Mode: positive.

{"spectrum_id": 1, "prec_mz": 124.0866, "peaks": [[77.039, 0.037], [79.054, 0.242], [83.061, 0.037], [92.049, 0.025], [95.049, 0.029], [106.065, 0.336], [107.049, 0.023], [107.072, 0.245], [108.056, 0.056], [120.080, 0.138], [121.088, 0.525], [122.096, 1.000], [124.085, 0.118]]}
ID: Ion formula probably C6H10N3+. A better scan would help confirm this. Much of the strong signal is not assigned to this ion. It comes off at 791 s.

{"spectrum_id": 2, "prec_mz": 499.2509, "peaks": [[123.041, 1.000], [123.080, 0.166], [137.057, 0.476], [165.053, 0.227, "C7H10NaO3+"], [177.088, 0.161, "C9H14NaO2+"], [179.067, 0.375, "C8H12NaO3+"], [179.101, 0.160], [181.083, 0.522], [183.061, 0.208, "C7H12NaO4+"], [193.083, 0.402, "C9H14NaO3+"], [195.099, 0.358], [197.079, 0.397], [207.101, 0.169], [209.077, 0.333], [211.093, 0.208, "C9H16NaO4+"], [221.117, 0.181], [223.095, 0.269], [235.130, 0.344, "C12H20NaO3+"], [237.109, 0.433], [251.089, 0.144], [251.125, 0.451, "C12H20NaO4+"], [253.105, 0.192], [253.142, 0.169], [255.121, 0.368], [267.121, 0.181], [277.143, 0.146, "C14H22NaO4+"], [283.113, 0.142, "C12H20NaO6+"], [293.137, 0.143, "C14H22NaO5+"], [293.172, 0.158], [295.151, 0.365, "C14H24NaO5+"], [309.164, 0.175, "C15H26NaO5+ (C8H14O5 lost)"], [311.145, 0.177, "C14H24NaO6+ (C9H16O4 lost)"], [369.191, 0.213], [497.235, 0.251], [497.270, 0.250], [499.255, 0.279, "C23H40NaO10+ (precursor)"]]}
ID: Ion formula probably C23H40NaO10+. A better scan would help confirm this. Confidence 0.70. It comes off at 788 s.

{"spectrum_id": 3, "prec_mz": 515.2466, "peaks": [[121.061, 0.214, "C3H9N2O3+"], [123.042, 1.000], [137.058, 0.562], [138.064, 0.327], [153.051, 0.209], [177.088, 0.238], [179.067, 0.443], [179.104, 0.273], [181.083, 0.891], [183.062, 0.361], [193.084, 0.273], [193.119, 0.194], [195.099, 0.575], [197.079, 0.659], [209.078, 0.455], [211.094, 0.211], [223.095, 0.435], [235.129, 0.222], [237.109, 0.663], [251.090, 0.193], [251.125, 0.353], [253.103, 0.289], [253.140, 0.259], [255.119, 0.667], [267.121, 0.453], [269.133, 0.294], [281.138, 0.221], [295.151, 0.417], [297.127, 0.192, "C10H21N2O8+"], [307.151, 0.214], [309.171, 0.203], [311.144, 0.252], [325.161, 0.375], [383.206, 0.267], [513.262, 0.364], [515.240, 0.258, "C21H35N6O9+ (precursor)"]]}
ID: Ion formula probably C21H35N6O9+. The call may need more than this one scan. Confidence 0.65. It comes off at 783 s.

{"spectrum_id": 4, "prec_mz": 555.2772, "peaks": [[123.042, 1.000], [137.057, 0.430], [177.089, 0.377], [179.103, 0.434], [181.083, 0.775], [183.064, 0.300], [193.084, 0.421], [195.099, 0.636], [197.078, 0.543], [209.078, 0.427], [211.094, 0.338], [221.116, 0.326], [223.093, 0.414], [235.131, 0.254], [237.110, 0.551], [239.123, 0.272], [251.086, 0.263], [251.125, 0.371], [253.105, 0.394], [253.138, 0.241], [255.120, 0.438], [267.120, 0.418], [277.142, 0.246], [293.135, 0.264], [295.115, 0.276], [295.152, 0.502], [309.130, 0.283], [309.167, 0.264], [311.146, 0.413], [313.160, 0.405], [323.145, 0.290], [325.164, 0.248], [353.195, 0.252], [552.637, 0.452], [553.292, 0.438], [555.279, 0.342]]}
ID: Candidate ion formulas, none certain: C26H44NaO11+, score 0.08. It comes off at 786 s.

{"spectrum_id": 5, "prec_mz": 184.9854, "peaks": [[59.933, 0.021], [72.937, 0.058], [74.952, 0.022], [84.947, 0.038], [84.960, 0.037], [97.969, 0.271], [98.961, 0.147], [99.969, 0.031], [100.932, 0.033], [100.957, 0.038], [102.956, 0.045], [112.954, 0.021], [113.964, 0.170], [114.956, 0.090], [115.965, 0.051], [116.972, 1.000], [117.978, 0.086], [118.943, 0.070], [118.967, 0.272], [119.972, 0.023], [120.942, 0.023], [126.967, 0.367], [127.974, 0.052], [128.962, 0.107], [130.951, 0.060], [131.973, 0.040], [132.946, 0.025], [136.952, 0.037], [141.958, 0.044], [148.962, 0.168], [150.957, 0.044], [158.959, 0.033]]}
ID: Reads as inorganic or metal-containing ion. Confidence 0.80. It comes off at 794 s.

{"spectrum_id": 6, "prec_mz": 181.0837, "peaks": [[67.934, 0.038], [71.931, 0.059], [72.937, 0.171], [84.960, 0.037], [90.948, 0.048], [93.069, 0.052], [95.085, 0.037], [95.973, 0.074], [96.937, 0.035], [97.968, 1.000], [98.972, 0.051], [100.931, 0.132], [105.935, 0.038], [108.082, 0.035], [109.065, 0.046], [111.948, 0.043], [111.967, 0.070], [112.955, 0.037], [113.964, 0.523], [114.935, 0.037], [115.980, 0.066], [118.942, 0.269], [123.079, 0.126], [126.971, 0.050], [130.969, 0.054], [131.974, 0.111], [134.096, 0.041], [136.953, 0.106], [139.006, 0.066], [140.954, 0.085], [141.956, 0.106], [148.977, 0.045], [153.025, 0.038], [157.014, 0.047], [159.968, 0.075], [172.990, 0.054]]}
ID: Reads as inorganic or metal-containing ion. Confidence 0.80. It comes off at 798 s.

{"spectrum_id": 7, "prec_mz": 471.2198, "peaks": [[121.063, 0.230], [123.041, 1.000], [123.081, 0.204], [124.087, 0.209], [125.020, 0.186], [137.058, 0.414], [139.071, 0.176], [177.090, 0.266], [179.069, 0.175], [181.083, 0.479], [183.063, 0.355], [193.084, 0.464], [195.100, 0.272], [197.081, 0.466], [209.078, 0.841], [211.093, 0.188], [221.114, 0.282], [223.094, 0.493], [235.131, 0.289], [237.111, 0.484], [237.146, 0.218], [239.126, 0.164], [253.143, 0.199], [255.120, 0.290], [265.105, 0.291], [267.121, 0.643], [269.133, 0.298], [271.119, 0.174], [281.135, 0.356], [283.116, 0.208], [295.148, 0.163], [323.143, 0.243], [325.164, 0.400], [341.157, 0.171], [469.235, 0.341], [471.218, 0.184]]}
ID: Precursor loses C6H10O4 to 325.164. Candidate ion formulas, none certain: C21H36NaO10+, score 0.12. It comes off at 785 s.

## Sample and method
Source: Homo sapiens
MS platform: maXis
Preparation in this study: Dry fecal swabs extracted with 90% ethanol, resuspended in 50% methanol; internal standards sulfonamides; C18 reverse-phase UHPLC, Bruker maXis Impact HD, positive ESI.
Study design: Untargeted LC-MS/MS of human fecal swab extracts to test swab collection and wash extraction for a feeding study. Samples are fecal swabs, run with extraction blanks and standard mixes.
Material: feces (swab extract)
Extract: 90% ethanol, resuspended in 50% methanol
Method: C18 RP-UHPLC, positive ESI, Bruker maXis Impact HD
Project: feeding study
Accession: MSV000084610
